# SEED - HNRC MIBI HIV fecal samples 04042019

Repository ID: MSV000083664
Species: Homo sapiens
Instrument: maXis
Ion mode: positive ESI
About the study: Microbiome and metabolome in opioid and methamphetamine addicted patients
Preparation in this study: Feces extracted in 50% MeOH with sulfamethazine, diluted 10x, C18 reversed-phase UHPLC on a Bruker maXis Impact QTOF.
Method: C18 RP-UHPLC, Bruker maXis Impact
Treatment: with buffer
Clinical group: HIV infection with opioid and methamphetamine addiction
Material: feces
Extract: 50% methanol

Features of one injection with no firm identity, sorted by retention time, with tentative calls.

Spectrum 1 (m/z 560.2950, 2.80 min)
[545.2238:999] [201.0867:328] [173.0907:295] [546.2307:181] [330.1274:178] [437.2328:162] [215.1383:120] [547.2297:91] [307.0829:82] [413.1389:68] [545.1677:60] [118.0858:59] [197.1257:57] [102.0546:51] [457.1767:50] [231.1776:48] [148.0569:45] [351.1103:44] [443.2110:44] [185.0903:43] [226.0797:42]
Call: Best ion formula, uncertain: C24H42N5O10+. This scan alone may not settle the call. Some main peaks are unassigned, so the spectrum may be mixed.

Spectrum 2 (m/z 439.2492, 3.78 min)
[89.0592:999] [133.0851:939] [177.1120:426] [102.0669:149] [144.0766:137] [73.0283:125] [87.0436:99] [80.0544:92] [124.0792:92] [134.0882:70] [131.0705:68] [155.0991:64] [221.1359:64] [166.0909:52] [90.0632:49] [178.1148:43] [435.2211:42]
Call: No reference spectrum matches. Formula: undetermined. Fragments with one fitting formula: 131.0705 C6H11O3+, 89.0592 C4H9O2+, 87.0436 C4H7O2+, 73.0283 C3H5O2+.

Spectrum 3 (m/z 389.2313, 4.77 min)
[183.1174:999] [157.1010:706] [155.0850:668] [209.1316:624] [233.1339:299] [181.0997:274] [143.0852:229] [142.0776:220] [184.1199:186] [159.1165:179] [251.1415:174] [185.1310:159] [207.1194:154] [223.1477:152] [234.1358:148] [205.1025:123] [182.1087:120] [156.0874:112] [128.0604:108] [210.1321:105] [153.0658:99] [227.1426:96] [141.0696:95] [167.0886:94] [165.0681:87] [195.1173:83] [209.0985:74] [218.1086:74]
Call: Ion C23H33O5+, likely [M+H]+ of C23H32O5; structure open.
Annotated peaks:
- 227.1426 = C16H19O+
- 223.1477 = C17H19+
- 209.1316 = C16H17+
- 185.1310 = C14H17+
- 182.1087 = C14H14+•
- 181.0997 = C14H13+
- 159.1165 = C12H15+
- 157.1010 = C12H13+
- 155.0850 = C12H11+
- 143.0852 = C11H11+
- 142.0776 = C11H10+•
- 141.0696 = C11H9+
Possible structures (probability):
- CCC(C)C(=O)OC1CC(O)C=C2C=CC(C)C(CCC3CC=CC(=O)O3)C21 as [M+H]+, p=4%
- CC(C)CC(=O)OC1CC(O)C=C2C=CC(C)C(CCC3CC(O)CC(=O)O3)C21 as [M+H-H2O]+, p=3%
- CCC(C)C(=O)OC1C=CC=C2C=CC(C)C(CCC3CC(O)CC(=O)O3)C21 as [M+H]+ (in silico), p=3%
- other, p=90%

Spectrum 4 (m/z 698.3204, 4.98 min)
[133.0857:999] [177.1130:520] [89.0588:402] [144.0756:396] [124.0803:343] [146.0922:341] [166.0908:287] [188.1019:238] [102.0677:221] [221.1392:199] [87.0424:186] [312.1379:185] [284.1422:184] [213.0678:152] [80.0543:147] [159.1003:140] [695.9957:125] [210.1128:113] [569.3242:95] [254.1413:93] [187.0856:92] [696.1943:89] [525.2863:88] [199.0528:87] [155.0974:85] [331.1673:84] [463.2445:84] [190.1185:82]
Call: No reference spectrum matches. Formula: undetermined. Fragments with one fitting formula: 144.0756 C5H10N3O2+, 133.0857 C6H13O3+, 89.0588 C4H9O2+.

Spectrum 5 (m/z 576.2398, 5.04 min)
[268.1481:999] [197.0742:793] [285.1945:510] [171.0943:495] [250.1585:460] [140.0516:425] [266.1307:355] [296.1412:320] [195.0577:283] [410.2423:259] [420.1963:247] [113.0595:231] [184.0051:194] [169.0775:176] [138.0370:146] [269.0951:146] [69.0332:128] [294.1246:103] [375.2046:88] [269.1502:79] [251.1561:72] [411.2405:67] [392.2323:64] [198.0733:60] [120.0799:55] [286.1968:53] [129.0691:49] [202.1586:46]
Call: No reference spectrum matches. Formula: undetermined. Fragments with one fitting formula: 120.0799 C8H10N+, 113.0595 C6H9O2+.

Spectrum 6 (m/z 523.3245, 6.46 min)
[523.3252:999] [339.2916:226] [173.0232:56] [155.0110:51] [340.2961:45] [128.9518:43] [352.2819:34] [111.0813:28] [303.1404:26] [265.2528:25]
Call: The ion is C27H48NaO8+. This ion alone may not settle the call.

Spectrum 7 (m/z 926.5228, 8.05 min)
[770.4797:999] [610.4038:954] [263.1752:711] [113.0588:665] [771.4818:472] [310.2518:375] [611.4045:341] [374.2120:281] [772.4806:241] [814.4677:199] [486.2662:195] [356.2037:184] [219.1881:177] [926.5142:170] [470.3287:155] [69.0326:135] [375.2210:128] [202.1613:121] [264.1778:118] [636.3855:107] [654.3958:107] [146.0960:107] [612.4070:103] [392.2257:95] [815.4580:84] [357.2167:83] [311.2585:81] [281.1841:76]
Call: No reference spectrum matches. Formula: undetermined. Fragments with one fitting formula: 146.0960 C10H12N+.

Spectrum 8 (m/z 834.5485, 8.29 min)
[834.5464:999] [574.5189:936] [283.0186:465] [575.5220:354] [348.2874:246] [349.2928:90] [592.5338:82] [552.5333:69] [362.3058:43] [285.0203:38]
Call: A weak lead: PI-Cer 35:0;O3, C41H82NO12P, [M+Na]+. This ion alone may not settle the call.
Annotated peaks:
- 552.5333 = C35H70NO3+
